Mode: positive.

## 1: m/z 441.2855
72.0824 304
91.0558 218
117.0690 522 = C9H9+
120.0803 1259
129.1015 476 = C6H13N2O+
146.0965 235
250.1584 10000 = C18H20N+
251.1616 1901
267.1844 254
268.1687 3120 = C18H22NO+
269.1729 594
285.1960 1558 = C18H25N2O+
286.1985 323
366.2539 491
384.2643 604
Call: C25H37N4O3+; most likely C25H36N4O3 as [M+H]+. No structure assigned. Class: Carboxylic acids and derivatives. Confidence 0.89. Retention 3.9 min.
Ranked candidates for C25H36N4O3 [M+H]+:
  17% CNC(=O)NC(C(=O)NC(Cc1ccccc1)CC(O)C(N)Cc1ccccc1)C(C)C (in silico)
  83% other

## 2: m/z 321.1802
83.0851 1470 = C6H11+
108.0803 7329 = C7H10N+
109.0838 780
126.0907 3467 = C7H12NO+
132.0795 665 = C9H10N+
134.0594 1086 = C8H8NO+
136.0750 7949 = C8H10NO+
137.0788 804
148.0750 4624 = C9H10NO+
149.0781 829
150.0904 10000 = C9H12NO+
151.0933 930
166.0856 3616 = C9H12NO2+
168.1011 9395 = C9H14NO2+
169.1038 870
176.0704 1207 = C10H10NO2+
178.0849 5137 = C10H12NO2+
179.0893 583
194.0806 2561 = C10H12NO3+
196.0965 2396 = C10H14NO3+
233.1628 1362
275.1750 927 = C16H23N2O2+
Call: C17H25N2O4+; most likely C17H24N2O4 as [M+H]+. No structure assigned. A better scan would help confirm this. Confidence 0.84. Retention 3.9 min.

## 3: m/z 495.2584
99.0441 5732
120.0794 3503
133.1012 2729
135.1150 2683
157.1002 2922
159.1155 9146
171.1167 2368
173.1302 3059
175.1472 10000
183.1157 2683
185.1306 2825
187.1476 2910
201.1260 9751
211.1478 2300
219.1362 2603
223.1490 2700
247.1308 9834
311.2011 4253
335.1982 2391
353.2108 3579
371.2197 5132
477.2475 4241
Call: Mass differences fit H2O to 477.2475. Small ions: 171.1167 C13H15+, 159.1155 C12H15+, 157.1002 C12H13+, 133.1012 C10H13+, 99.0441 C5H7O2+. Retention 3.9 min.

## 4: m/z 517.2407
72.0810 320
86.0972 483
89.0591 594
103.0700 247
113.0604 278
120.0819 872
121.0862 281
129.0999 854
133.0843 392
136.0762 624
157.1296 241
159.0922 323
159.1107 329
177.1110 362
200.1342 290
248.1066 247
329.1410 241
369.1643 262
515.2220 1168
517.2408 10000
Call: Small ions: 89.0591 C4H9O2+, 72.0810 C4H10N+. Retention 4.0 min.

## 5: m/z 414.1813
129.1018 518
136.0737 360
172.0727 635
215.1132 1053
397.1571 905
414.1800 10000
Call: The ion is C20H29N3NaO3S+. Another ion of the same compound would help confirm this. Retention 4.0 min.

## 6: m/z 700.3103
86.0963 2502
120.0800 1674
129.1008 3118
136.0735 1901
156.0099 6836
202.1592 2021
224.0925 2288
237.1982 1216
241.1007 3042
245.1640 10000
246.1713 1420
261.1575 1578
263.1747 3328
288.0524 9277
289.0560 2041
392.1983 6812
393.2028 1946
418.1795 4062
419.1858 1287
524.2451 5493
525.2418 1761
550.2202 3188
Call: Small ions: 86.0963 C5H12N+. Retention 4.0 min.

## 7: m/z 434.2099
86.0953 478 = C5H12N+
110.0711 333
113.1064 326
114.1124 517
120.0788 1550
129.1025 421 = C6H13N2O+
130.0653 410 = C9H8N+
134.0591 2354 = C8H8NO+ (*c1ccc(NC(C)=O)cc1)
136.0755 410 = C8H10NO+ (*c1ccc(NC(C)=O)cc1)
144.0824 333
146.0961 864 = C10H12N+
150.0551 697 = C8H8NO2+
156.0103 1047 = C6H6NO2S+
159.0911 336
198.0216 10000 = C8H8NO3S+ (*S(=O)(=O)c1ccc(NC(C)=O)cc1)
199.0222 605
200.0176 856
201.1252 364
202.1566 899
227.0486 354
283.1093 1960 = C13H19N2O3S+ (*CN(CC(C)C)S(=O)(=O)c1ccc(NC(C)=O)cc1)
434.2062 800 = precursor
Call: [M+H]+ of C22H31N3O4S, probably CC(=O)Nc1ccc(S(=O)(=O)N(CC(C)C)CC(O)C(N)Cc2ccccc2)cc1. Class: Benzene and substituted derivatives. Confidence 0.75. Retention 4.1 min.
Ranked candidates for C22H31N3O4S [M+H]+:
  75% CC(=O)Nc1ccc(S(=O)(=O)N(CC(C)C)CC(O)C(N)Cc2ccccc2)cc1
  25% other

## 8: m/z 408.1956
95.0114 411
107.0827 406
108.0432 2122 = C6H6NO+
120.0798 1514
124.0378 3577
124.0751 384
125.0434 750
129.0702 1447 = C10H9+
146.0986 572 = C7H16NS+
158.0957 549 = C11H12N+
172.0053 10000 = C6H6NO3S+
173.0073 956
200.1423 616 = C14H18N+
202.0809 491 = C7H12N3O4+
202.1564 1473
220.1699 1420
237.1950 1041 = C14H25N2O+
257.0975 831
265.0821 460
405.2605 1023
406.2632 1729
408.1972 996 = precursor
Call: C20H30N3O4S+; most likely C20H29N3O4S as [M+H]+. No structure assigned. Class: Benzene and substituted derivatives. Confidence 0.83. Retention 4.1 min.
Ranked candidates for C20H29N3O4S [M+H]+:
  45% CC(C)CN(CC(O)C(N)Cc1ccccc1)S(=O)(=O)c1ccc(N)c(O)c1
  11% CC(C)CN(CC(O)C(N)Cc1ccccc1)S(=O)(=O)c1ccc(O)c(N)c1
  4% CC(C)CN(CC(O)C(N)Cc1ccccc1)S(=O)(=O)c1ccc(NO)cc1
  40% other

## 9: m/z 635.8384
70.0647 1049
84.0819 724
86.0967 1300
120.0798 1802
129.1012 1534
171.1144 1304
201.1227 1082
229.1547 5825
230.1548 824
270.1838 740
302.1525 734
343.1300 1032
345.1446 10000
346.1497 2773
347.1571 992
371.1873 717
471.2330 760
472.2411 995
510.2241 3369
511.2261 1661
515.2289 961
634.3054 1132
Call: Small ions: 86.0967 C5H12N+, 70.0647 C4H8N+. Retention 4.1 min.

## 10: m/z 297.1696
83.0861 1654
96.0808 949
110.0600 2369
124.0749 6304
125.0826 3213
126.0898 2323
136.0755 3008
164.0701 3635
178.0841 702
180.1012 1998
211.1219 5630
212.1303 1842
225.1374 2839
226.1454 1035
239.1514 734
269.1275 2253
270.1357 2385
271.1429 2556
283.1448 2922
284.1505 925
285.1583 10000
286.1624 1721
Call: Small ions: 136.0755 C8H10NO+, 110.0600 C6H8NO+, 96.0808 C6H10N+. Retention 4.1 min.

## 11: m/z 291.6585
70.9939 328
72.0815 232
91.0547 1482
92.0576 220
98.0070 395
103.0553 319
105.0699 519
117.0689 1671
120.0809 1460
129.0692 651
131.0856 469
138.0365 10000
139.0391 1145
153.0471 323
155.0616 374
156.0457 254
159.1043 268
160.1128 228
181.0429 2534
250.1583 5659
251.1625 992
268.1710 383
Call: Unknown. Retention 4.2 min.

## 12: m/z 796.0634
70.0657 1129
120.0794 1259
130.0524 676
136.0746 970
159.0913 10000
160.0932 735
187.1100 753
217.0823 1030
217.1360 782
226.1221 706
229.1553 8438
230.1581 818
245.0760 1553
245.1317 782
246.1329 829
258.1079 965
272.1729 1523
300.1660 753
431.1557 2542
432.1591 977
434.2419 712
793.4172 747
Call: Small ions: 159.0913 C10H11N2+. Retention 4.2 min.

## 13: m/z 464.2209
80.0499 1027 = C5H6N+
86.0961 879 = C5H12N+
120.0798 1426
124.0399 532
129.0701 642 = C10H9+
136.0751 4258 = C8H10NO+
158.0937 642
164.0703 1821 = C9H10NO2+
172.0074 600
182.0794 1089
200.1414 547
202.1566 1000
203.1662 590
220.1673 1564
221.1745 574 = C11H25O4+
228.0318 10000 = C9H10NO4S+
229.0348 1473
230.0325 532
299.1394 732
313.1172 2200 = C17H17N2O4+
314.1271 511 = C20H16N3O+
464.2233 1616 = precursor
Call: C23H34N3O5S+; most likely C23H33N3O5S as [M+H]+. No structure assigned. Class: Benzene and substituted derivatives. Confidence 0.85. Retention 4.3 min.

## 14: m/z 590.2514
156.0101 253 = C6H6NO2S+
268.1737 119
343.1641 587
344.1732 390
397.1572 374
414.1821 5781
415.1840 1353
416.1843 404
440.1646 197
458.1721 634
459.1838 134
587.2204 767
588.2206 619
590.2501 10000 = precursor
Call: Best ion formula, uncertain: C27H41N3NaO8S+. Class: Benzene and substituted derivatives. Another ion of the same compound would help confirm this. Confidence 0.67. Retention 4.4 min.

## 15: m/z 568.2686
92.0493 289
108.0438 817 = C6H6NO+
120.0796 477
129.0691 698 = C10H9+
131.0848 264
146.0952 526 = C10H12N+
156.0105 10000 = C6H6NO2S+
157.0131 728
158.0074 433 = C5H4NO5+
189.1015 500 = C11H13N2O+
200.1418 335
202.1578 1177 = C14H20N+
237.1960 251
241.0998 1898
242.1028 310
245.1639 2600 = C15H21N2O+
246.1668 547
261.1581 534 = C15H21N2O2+
263.1744 352
392.1993 2173 = C20H30N3O3S+
393.2028 566
418.1790 503 = C21H28N3O4S+
Call: C27H42N3O8S+; most likely C27H41N3O8S as [M+H]+. No structure assigned. Class: Benzene and substituted derivatives. Confidence 0.70. Retention 4.4 min.

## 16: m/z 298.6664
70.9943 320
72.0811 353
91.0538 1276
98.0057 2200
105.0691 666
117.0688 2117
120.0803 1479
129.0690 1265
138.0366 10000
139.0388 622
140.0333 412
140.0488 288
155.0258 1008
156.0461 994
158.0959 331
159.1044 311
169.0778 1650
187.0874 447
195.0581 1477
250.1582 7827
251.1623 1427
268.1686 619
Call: Small ions: 91.0538 C7H7+. Retention 4.4 min.

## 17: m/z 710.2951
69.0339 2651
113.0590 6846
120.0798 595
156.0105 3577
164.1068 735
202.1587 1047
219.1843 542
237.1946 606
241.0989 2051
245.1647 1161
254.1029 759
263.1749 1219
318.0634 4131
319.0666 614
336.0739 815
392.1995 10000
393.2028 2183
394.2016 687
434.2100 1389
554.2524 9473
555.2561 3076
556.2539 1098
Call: Candidate ion formulas, none certain: C33H48N3O12S+ (score 0.09, explains 100%). Small ions: 164.1068 C10H14NO+, 69.0339 C4H5O+. Retention 4.4 min.

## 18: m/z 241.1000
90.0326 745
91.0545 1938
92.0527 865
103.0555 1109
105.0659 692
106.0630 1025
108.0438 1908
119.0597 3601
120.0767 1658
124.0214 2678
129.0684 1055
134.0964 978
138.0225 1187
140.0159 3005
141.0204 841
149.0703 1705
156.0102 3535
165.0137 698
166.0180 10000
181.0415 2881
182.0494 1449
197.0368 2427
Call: Small ions: 134.0964 C9H12N+, 119.0597 C7H7N2+, 108.0438 C6H6NO+, 91.0545 C7H7+. Retention 4.5 min.

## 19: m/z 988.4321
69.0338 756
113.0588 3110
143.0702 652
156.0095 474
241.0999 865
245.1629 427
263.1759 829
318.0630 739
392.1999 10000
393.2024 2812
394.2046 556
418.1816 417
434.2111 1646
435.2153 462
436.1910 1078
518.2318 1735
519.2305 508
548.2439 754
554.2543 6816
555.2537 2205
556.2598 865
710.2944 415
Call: Small ions: 143.0702 C7H11O3+, 69.0338 C4H5O+. Retention 4.5 min.

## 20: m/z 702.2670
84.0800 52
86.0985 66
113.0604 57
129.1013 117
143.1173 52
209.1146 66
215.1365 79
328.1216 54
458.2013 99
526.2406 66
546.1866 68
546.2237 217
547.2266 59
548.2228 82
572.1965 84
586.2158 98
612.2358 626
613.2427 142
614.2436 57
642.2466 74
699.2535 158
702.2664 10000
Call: Candidate ion formulas, none certain: C41H35F3N5O3+ (score 0.39, explains 86%). Mass differences fit C2H4O2 to 642.2466. Small ions: 143.1173 C7H15N2O+, 84.0800 C5H10N+. Retention 4.6 min.

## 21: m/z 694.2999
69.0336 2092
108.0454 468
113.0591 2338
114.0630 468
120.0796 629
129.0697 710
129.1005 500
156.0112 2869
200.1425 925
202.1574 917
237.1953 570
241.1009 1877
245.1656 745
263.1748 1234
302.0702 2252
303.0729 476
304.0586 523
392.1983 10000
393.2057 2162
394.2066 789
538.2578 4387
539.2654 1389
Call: Small ions: 129.0697 C10H9+, 113.0591 C6H9O2+, 69.0336 C4H5O+. Retention 4.7 min.

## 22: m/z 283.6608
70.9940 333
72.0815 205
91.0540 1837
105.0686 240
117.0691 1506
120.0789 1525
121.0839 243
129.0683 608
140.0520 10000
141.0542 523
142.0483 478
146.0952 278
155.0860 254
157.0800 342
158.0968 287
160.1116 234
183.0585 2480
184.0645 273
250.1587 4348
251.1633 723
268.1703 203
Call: Unknown. Retention 4.7 min.

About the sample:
Sample origin: Homo sapiens
MS platform: maXis
Preparation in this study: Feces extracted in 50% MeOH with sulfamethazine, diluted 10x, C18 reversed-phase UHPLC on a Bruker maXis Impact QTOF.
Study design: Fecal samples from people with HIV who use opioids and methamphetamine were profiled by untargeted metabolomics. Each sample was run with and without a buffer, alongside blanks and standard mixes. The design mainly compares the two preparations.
Sample: extract: 50% methanol; clinical group: HIV infection with opioid and methamphetamine addiction; material: feces; treatment: with buffer; method: C18 RP-UHPLC, Bruker maXis Impact
Study: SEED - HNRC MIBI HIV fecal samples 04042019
Tags: CMI, SEED, HIV, fecal, Human
